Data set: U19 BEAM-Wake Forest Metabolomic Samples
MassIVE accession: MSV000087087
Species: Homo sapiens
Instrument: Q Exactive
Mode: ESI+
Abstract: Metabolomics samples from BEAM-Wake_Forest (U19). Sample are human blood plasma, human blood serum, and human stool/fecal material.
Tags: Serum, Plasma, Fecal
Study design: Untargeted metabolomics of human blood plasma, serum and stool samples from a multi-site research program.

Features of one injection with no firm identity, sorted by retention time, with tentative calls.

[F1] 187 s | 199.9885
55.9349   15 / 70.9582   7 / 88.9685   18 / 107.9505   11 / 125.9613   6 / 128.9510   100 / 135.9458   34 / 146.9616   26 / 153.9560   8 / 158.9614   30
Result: Likely inorganic or metal-containing ion. (p = 0.80)

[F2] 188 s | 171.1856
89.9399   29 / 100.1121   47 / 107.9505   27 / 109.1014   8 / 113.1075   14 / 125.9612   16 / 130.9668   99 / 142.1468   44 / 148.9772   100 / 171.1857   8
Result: The ion is C10H23N2+. A better scan would help confirm this. Much of the strong signal is not assigned to this ion.

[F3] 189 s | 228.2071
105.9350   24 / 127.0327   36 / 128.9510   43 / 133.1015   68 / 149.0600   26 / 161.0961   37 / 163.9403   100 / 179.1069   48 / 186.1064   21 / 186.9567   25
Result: Best ion formula, uncertain: C12H26N3O+. A better scan would help confirm this. Much of the strong signal is not assigned to this ion.

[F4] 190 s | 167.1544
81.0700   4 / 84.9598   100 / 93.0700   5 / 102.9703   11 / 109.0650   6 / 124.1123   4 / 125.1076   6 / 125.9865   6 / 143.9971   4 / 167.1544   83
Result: Best ion formula, uncertain: C10H19N2+. This spectrum alone may not be enough to confirm it. Much of the strong signal is not assigned to this ion.

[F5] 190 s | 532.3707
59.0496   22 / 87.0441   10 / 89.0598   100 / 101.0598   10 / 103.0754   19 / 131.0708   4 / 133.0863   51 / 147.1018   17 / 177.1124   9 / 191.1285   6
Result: Likely formula C24H50O11 ([M+NH4]+, ion C24H54NO11+). Class: Organooxygen compounds. (p = 0.89).
Chance of each structure for C24H50O11 [M+NH4]+: COCCOCCOCCOCCOCCOCCOCCOCCOCCOCCOC(C)C, p=0.17; other, p=0.83
Peaks: 59.0496 C3H7O+; 87.0441 C4H7O2+; 89.0598 C4H9O2+; 101.0598 C5H9O2+; 103.0754 C5H11O2+; 131.0708 C6H11O3+; 133.0863 C6H13O3+; 147.1018 C7H15O3+; 177.1124 C8H17O4+; 191.1285 C9H19O4+

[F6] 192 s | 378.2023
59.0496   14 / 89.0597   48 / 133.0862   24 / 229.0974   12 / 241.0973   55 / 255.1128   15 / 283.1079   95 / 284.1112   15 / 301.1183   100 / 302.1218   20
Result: Low-mass fragments fit 133.0862 C6H13O3+, 89.0597 C4H9O2+, 59.0496 C3H7O+. Commonly read as 133.0862 (polyethylene glycol unit), 89.0597 (polyethylene glycol unit), though other structures fit. Candidate ion formulas, none certain: C19H28N3O5+ 0.13.

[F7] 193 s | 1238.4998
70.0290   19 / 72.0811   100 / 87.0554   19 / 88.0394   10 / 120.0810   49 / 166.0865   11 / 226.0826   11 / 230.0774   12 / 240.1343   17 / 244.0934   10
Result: Low-mass fragments fit 166.0865 C9H12NO2+, 120.0810 C8H10N+, 88.0394 C3H6NO2+, 87.0554 C3H7N2O+, 72.0811 C4H10N+, 70.0290 C3H4NO+. Commonly read as 120.0810 (phenylalanine immonium), though other structures fit.

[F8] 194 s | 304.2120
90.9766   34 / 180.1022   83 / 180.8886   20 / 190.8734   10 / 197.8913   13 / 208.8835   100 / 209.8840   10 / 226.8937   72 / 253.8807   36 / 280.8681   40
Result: Best ion formula, uncertain: C15H30NO5+. This ion alone may not settle the call. Much of the strong signal is not assigned to this ion.
